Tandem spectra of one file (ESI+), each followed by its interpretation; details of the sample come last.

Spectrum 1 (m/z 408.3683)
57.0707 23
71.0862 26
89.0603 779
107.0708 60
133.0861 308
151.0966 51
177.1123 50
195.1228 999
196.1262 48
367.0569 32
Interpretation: [M+NH4]+ of C22H46O5; a weak lead is 2-[2-[2-(2-tetradecoxyethoxy)ethoxy]ethoxy]ethanol, CCCCCCCCCCCCCCOCCOCCOCCOCCO or something close to it. Likely class: Organooxygen compounds. It comes off at 2.2 min.
Chance of each structure for C22H46O5 [M+NH4]+: 64% 2-[2-[2-(2-tetradecoxyethoxy)ethoxy]ethoxy]ethanol, CCCCCCCCCCCCCCOCCOCCOCCOCCO; 36% other
Peak assignments: 107.0708 C4H11O3+; 151.0966 C6H15O4+; 195.1228 C8H19O5+

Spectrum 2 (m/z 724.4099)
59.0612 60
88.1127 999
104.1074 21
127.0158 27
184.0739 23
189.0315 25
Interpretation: Small ions: 88.1127 C5H14N+, 59.0612 C2H7N2+. It comes off at 2.2 min.

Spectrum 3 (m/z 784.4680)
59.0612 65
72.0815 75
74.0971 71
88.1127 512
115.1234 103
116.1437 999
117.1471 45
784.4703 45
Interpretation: Small ions: 116.1437 C7H18N+, 115.1234 C6H15N2+, 88.1127 C5H14N+, 74.0971 C4H12N+, 72.0815 C4H10N+, 59.0612 C2H7N2+. It comes off at 2.2 min.

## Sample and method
Organism: Homo sapiens
Sample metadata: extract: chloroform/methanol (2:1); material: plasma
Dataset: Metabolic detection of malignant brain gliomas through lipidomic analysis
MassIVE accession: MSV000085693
